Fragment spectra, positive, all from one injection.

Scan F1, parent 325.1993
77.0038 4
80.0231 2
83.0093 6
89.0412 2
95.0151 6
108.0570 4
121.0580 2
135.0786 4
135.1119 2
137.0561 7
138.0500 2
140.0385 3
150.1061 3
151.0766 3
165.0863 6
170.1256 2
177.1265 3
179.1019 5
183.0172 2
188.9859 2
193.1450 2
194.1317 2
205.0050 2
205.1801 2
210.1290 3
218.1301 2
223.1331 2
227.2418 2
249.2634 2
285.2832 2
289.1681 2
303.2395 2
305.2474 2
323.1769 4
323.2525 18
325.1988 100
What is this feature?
Tentative composition C16H30NaO5+. Another ion of the same compound would help confirm this. RT 6.6 min.

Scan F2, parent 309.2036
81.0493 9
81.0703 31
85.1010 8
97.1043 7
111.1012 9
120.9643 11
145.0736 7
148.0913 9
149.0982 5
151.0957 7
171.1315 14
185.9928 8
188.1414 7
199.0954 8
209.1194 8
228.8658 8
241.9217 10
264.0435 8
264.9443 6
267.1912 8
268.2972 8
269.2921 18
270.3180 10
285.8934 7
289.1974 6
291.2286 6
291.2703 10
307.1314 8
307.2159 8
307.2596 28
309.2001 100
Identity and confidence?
Losses from the precursor: HF to 289.1974. By mass alone: 85.1010 C6H13+, 81.0703 C6H9+. Formula: undetermined. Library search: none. RT 6.6 min.

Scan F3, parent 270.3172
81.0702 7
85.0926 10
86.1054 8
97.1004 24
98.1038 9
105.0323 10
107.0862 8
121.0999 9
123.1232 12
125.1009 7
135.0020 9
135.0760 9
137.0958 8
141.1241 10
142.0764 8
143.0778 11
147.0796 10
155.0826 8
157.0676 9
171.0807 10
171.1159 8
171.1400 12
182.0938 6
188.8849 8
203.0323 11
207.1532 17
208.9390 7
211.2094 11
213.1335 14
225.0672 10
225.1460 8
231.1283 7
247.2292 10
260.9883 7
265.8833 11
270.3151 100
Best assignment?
Formula: undetermined. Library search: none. RT 6.5 min.

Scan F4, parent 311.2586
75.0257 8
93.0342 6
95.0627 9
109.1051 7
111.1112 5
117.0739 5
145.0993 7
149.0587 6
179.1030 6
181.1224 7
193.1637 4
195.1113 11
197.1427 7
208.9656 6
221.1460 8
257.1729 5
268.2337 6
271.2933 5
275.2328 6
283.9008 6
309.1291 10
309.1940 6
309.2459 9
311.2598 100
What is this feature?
Tentative composition C19H35O3+. A better scan would help confirm this. RT 6.5 min.

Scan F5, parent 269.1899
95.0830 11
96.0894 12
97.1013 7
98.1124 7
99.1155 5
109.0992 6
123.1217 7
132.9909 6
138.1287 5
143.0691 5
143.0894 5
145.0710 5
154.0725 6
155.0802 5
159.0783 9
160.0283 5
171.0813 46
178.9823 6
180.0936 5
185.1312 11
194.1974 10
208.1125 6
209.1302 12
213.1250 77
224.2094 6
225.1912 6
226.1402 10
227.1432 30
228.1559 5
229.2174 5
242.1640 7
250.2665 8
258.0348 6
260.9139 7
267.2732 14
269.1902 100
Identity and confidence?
Losses from the precursor: C3H6 to 227.1432. By mass alone: 97.1013 C7H13+. Formula: undetermined. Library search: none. RT 6.4 min.

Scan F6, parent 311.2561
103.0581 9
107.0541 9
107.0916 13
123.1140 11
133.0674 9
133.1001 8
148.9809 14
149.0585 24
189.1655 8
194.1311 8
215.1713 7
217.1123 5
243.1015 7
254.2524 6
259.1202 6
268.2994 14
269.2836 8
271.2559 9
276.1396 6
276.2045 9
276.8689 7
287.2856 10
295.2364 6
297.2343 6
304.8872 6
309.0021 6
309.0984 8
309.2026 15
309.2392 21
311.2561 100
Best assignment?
Tentative composition C19H35O3+. A better scan would help confirm this. RT 6.5 min.

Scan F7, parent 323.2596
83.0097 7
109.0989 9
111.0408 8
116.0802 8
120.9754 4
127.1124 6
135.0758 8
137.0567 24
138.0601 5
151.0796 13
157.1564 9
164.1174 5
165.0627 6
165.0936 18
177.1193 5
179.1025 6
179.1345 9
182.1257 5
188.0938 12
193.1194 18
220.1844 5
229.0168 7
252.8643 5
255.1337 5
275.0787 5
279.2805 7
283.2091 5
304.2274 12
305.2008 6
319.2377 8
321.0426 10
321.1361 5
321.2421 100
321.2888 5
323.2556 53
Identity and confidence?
Tentative composition C20H35O3+. A better scan would help confirm this. RT 6.5 min.

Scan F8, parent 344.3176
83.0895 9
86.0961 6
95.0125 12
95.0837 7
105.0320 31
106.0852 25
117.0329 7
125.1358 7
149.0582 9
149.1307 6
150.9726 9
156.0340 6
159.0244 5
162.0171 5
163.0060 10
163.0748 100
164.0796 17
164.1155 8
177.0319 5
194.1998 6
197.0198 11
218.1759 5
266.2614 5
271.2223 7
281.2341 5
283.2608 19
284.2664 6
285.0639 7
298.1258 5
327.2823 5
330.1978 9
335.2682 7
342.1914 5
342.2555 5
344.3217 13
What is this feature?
The ion is C20H42NO3+. A better scan would help confirm this. RT 6.5 min.

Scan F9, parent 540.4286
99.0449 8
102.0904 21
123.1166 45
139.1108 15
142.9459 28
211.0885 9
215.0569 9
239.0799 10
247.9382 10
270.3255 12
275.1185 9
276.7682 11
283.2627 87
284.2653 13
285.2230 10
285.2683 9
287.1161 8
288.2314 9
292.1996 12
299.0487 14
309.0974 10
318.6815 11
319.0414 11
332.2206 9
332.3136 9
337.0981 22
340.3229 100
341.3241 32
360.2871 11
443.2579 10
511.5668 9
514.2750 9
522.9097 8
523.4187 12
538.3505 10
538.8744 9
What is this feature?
Tentative composition C31H58NO6+. A better scan would help confirm this. RT 6.5 min.

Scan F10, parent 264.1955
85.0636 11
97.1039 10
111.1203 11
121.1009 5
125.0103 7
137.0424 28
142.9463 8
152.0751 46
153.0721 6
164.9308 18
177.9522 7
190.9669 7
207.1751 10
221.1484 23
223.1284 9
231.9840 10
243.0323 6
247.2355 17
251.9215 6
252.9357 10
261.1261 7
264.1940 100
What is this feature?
Tentative composition C16H26NO2+. Much of the strong signal is not assigned to this ion. RT 6.6 min.

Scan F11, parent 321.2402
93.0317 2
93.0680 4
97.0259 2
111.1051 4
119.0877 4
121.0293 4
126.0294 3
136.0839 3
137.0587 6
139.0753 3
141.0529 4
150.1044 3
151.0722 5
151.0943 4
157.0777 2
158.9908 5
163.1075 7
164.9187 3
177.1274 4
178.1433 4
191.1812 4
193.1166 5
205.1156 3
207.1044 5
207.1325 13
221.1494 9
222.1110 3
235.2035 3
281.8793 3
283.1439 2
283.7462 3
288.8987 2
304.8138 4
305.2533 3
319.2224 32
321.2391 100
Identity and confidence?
Tentative composition C18H34NaO3+. A better scan would help confirm this. RT 6.4 min.

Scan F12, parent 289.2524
85.0656 2
93.0668 2
99.1107 2
105.0682 3
107.0688 5
113.0588 2
114.0639 2
123.0789 2
149.0549 3
149.1291 6
161.1384 4
163.1500 6
165.1229 7
166.0864 3
173.0344 3
176.1532 4
191.1802 100 C14H23+ (C6H10O lost)
192.1865 9
223.1227 2
256.9823 5
273.2219 2
289.2530 12 C20H33O+ (precursor)
What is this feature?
Ion C20H33O+, likely [M+H]+ of C20H32O; structure open. Confidence 0.79. RT 6.6 min.
Possible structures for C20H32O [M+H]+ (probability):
C=CCCC(=O)CC1C(=C)CCC2C(C)(C)CCCC12C: 14%
C=C1CCC2C(C)(CCC3C(C)(C)CCCC32C)C1C=O: 10%
C=C1CCC2C(C)(C)CCCC2(C)C1CC=C(C)C(C)=O: 3%
something else: 73%

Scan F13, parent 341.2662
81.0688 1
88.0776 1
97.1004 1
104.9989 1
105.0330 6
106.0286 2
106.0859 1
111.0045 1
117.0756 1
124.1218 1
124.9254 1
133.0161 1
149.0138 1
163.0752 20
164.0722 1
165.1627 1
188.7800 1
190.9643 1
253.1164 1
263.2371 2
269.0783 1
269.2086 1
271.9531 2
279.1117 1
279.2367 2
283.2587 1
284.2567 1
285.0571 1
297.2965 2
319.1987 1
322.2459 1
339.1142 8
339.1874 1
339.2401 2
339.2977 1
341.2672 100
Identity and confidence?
By mass alone: 106.0859 C4H12NO2+, 97.1004 C7H13+. Formula: undetermined. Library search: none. RT 6.6 min.

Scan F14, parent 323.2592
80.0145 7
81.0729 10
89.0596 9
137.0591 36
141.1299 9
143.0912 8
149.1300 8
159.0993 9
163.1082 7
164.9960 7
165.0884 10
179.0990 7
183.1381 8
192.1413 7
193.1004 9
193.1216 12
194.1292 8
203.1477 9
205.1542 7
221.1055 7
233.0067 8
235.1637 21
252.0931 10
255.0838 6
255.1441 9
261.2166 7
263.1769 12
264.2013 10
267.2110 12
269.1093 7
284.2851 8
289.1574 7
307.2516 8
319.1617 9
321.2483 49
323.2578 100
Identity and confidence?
Tentative composition C20H35O3+. A better scan would help confirm this. RT 6.4 min.

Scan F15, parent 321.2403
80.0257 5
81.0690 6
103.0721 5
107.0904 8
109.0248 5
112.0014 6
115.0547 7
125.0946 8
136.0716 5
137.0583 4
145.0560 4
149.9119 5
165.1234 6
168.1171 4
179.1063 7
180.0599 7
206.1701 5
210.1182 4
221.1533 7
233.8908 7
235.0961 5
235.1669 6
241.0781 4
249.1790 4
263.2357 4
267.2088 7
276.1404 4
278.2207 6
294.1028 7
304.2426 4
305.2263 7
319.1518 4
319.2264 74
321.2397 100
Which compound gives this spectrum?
Tentative composition C18H34NaO3+. A better scan would help confirm this. RT 6.4 min.

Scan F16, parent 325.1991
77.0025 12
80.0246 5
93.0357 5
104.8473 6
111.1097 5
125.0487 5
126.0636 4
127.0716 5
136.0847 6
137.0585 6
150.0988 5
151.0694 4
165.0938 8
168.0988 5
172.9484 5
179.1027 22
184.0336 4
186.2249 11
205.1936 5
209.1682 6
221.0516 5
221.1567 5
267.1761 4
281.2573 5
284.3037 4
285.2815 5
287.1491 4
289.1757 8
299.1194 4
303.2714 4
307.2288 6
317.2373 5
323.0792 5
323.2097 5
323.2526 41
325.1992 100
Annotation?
The ion is C16H30NaO5+. Another ion of the same compound would help confirm this. RT 6.6 min.

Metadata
Instrument: maXis
Study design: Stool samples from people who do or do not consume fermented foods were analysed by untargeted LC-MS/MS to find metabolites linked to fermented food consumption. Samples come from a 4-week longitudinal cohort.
Run type: blank
Project: Danone fermentation study
Keywords: fecal, fermentation, fermented foods
MassIVE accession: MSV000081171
